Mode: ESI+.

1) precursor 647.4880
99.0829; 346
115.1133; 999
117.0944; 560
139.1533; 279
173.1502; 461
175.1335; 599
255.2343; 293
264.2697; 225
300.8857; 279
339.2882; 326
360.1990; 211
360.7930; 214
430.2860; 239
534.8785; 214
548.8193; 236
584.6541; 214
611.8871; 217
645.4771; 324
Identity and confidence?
Tentative composition C39H67O7+. Some main peaks are unassigned, so the spectrum may be mixed. Retention time: 543 s.

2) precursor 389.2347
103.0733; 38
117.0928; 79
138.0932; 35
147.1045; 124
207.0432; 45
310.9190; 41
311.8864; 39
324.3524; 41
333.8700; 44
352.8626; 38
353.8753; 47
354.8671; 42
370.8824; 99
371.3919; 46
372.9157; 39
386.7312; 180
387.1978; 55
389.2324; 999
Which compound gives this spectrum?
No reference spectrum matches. Formula: undetermined. By mass alone: 138.0932 C8H12NO+, 117.0928 C6H13O2+. Retention time: 278 s.

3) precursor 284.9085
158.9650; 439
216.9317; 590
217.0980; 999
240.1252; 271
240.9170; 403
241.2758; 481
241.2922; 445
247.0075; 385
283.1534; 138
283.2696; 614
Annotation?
Reads as inorganic or metal-containing ion. A better scan would help confirm this. (p = 0.60). Retention time: 589 s.

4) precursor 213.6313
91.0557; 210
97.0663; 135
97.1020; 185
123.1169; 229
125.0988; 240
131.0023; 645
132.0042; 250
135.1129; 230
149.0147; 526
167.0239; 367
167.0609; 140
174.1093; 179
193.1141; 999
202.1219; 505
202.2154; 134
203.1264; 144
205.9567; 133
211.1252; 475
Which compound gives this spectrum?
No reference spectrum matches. Formula: undetermined. Retention time: 406 s.

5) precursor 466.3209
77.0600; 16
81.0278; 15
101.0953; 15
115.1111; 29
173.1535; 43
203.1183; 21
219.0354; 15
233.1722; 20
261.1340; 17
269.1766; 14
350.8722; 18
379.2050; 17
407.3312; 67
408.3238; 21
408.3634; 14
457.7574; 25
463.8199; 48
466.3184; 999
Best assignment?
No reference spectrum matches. Formula: undetermined. By mass alone: 77.0600 C3H9O2+. Retention time: 467 s.

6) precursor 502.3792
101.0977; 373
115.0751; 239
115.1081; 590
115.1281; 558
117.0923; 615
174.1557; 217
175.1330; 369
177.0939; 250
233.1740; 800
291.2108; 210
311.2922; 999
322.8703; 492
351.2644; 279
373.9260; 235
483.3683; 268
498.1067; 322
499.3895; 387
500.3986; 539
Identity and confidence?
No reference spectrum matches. Formula: undetermined. By mass alone: 101.0977 C6H13O+. Retention time: 490 s.

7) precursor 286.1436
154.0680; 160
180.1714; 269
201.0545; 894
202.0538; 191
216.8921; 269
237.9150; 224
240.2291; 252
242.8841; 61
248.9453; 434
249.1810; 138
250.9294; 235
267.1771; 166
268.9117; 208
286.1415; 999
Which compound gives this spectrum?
Tentative composition C17H20NO3+. A better scan would help confirm this. Retention time: 300 s.

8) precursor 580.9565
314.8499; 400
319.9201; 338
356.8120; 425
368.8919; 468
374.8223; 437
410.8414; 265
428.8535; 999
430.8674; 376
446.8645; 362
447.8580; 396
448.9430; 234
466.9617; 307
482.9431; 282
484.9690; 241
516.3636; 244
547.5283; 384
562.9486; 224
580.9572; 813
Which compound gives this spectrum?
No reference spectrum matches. Formula: undetermined. Precursor loses H2O to 562.9486. Retention time: 71 s.

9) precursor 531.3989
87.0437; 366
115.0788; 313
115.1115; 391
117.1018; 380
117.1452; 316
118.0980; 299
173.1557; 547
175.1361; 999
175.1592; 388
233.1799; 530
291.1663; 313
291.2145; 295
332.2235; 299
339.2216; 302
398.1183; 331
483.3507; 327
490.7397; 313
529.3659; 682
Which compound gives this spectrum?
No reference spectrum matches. Formula: undetermined. By mass alone: 173.1557 C10H21O2+, 118.0980 C4H12N3O+, 117.1018 C5H13N2O+, 87.0437 C4H7O2+. Retention time: 502 s.

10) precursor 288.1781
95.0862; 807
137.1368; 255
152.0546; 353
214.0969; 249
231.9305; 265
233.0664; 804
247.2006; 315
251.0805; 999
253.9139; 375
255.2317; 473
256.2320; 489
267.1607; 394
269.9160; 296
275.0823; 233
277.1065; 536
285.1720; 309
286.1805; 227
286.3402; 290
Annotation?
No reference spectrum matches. Formula: undetermined. By mass alone: 95.0862 C7H11+. Retention time: 419 s.

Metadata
Organism or sample type: Homo sapiens
Acquired on: maXis
Run details: extract: ethanol-water 1:1; material: facial skin swab; method: C18 reverse phase, ESI positive, maXis; clinical group: healthy
Dataset: Shiseido skin samples
Keywords: skin, beauty products
MassIVE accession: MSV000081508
